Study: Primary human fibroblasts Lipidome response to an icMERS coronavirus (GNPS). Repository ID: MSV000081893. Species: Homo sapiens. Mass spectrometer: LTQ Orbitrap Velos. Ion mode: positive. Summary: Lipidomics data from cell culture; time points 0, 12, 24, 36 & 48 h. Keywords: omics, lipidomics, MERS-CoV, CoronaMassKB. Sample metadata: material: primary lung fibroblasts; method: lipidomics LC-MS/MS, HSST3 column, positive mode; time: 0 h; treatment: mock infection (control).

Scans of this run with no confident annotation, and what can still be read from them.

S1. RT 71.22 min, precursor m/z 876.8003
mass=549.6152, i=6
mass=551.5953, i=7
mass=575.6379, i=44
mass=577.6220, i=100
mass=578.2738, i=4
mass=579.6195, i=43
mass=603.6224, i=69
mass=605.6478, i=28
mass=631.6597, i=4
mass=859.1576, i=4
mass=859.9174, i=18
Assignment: Ion formula C55H106NO6+; adduct and structure open. This scan alone may not settle the call.

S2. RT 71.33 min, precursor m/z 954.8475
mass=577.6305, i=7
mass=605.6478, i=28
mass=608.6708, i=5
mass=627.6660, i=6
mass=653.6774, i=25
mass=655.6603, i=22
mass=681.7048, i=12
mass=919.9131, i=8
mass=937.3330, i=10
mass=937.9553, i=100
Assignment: Tentative composition C61H112NO6+. This scan alone may not settle the call. Much of the strong signal is not assigned to this ion.

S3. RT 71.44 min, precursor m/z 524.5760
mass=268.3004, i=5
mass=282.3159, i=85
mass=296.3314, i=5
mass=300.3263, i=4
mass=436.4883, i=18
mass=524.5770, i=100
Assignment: C35H74NO+; most likely C35H74NO as [M]+. No structure assigned. Class: Organonitrogen compounds. Confidence 0.76.
Peak formulas, by exact mass: 268.3004 = C18H38N+; 282.3159 = C19H40N+; 296.3314 = C20H42N+; 300.3263 = C19H42NO+; 436.4883 = C30H62N+ (loss of C5H12O); 524.5770 = C35H74NO+ (precursor)

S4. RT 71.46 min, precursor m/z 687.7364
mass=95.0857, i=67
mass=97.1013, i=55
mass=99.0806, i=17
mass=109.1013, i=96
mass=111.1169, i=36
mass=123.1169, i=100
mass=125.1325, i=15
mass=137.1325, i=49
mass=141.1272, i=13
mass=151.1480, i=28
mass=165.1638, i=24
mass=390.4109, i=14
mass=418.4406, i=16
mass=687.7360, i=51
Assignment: By mass alone: 165.1638 C12H21+, 151.1480 C11H19+, 137.1325 C10H17+, 125.1325 C9H17+, 123.1169 C9H15+, 111.1169 C8H15+, 109.1013 C8H13+, 97.1013 C7H13+, 95.0857 C7H11+. Tentative formulas, best first: C48H95O+, score 0.22. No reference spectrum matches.

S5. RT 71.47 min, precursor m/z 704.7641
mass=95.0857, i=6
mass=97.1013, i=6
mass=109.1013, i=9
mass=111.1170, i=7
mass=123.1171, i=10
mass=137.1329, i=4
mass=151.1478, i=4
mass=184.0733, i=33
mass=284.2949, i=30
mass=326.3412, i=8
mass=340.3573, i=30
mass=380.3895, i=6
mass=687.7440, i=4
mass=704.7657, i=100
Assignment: By mass alone: 151.1478 C11H19+, 137.1329 C10H17+, 123.1171 C9H15+, 111.1170 C8H15+, 109.1013 C8H13+, 97.1013 C7H13+, 95.0857 C7H11+. Formula: undetermined. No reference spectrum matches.

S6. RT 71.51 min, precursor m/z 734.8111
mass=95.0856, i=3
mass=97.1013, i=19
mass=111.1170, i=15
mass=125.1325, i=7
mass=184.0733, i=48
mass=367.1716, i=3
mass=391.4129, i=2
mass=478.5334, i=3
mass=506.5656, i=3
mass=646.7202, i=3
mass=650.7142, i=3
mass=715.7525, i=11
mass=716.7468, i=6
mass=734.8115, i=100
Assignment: By mass alone: 125.1325 C9H17+, 111.1170 C8H15+, 97.1013 C7H13+, 95.0856 C7H11+. Formula: undetermined. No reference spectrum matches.

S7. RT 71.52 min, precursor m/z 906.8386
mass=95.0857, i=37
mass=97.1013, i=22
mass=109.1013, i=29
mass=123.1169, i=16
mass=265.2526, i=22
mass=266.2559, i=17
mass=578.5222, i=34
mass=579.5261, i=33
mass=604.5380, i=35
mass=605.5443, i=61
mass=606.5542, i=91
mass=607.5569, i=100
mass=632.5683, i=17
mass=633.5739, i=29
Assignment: By mass alone: 123.1169 C9H15+, 109.1013 C8H13+, 97.1013 C7H13+, 95.0857 C7H11+. Formula: undetermined. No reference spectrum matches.

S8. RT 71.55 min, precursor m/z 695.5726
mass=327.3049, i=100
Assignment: Probably CE 20:4, C47H76O2, as [M+Na]+. This scan alone may not settle the call. Confidence 0.75.
